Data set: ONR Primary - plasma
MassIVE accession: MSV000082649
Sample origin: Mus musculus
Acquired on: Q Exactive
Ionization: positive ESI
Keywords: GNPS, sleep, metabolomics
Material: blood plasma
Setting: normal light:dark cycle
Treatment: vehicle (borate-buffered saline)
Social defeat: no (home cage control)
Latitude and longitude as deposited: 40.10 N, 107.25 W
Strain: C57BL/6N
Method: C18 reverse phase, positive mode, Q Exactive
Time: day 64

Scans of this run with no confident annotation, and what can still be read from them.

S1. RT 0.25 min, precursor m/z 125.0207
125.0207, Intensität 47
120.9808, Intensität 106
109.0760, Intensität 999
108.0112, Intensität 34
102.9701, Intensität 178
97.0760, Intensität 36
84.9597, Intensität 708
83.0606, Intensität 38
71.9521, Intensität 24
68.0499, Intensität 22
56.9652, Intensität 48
Ion formula probably C4H6NaO3+. May be an in-source fragment. Some main peaks are unassigned, so the spectrum may be mixed.

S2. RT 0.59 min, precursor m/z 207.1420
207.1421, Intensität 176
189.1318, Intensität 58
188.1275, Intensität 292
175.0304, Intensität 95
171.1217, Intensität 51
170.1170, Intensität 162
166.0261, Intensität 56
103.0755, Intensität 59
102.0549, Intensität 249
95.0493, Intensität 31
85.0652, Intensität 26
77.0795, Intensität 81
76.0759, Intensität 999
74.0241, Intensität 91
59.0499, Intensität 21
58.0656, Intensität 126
Likely Dexpanthenol, CC(C)(CO)C(O)C(=O)NCCCO (C9H19NO4, [M+H]+). Class: Fatty Acyls. What was isolated is the M+1 isotope of that ion. Confidence 0.79.

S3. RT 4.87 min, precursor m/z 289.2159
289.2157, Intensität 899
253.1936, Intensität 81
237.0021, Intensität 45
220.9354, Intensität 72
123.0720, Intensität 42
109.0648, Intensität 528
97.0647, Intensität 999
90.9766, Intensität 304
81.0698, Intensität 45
Likely Testosterone, CC12CCC(=O)C=C1CCC1C2CCC2(C)C(O)CCC12 (C19H28O2, [M+H]+). Class: Steroids and steroid derivatives. Confidence 0.73.
Chance of each structure for C19H28O2 [M+H]+: Testosterone, CC12CCC(=O)C=C1CCC1C2CCC2(C)C(O)CCC12, p=0.73; CC12CCC(=O)C=C1CCC1C3CCCC3(CO)CCC12, p=0.04; Benorterone, CC12CCC(=O)C=C1CC1C2CCC2(C)C1CCC2(C)O, p=0.03; none of these, p=0.20
Peaks: 81.0698 C6H9+; 97.0647 C6H9O+; 109.0648 C7H9O+; 289.2157 C19H29O2+ (precursor)

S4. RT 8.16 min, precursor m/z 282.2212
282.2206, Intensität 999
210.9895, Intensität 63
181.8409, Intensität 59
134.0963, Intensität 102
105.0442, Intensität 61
Ion formula probably C20H28N+. A better scan would help confirm this.

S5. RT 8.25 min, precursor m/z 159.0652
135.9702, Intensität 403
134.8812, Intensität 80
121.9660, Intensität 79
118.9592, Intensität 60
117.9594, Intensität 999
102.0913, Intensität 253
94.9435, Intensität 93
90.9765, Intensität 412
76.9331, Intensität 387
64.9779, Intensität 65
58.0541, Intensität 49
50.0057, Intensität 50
Reads as inorganic or metal-containing ion. Confidence 0.80.

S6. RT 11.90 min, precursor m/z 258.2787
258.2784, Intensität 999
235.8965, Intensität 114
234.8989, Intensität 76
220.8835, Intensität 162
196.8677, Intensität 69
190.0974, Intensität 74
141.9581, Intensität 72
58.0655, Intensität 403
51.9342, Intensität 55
Ion formula probably C16H36NO+.
